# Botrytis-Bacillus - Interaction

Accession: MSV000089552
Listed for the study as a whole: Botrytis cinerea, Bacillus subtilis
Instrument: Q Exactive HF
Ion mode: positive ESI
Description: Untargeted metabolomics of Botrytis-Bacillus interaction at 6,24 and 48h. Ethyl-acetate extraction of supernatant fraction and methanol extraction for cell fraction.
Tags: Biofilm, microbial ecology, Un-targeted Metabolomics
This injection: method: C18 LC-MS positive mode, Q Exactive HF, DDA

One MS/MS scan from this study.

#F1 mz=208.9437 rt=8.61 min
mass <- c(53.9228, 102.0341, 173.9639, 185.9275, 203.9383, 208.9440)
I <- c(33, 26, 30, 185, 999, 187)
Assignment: Reads as inorganic or metal-containing ion. This scan alone may not settle the call.
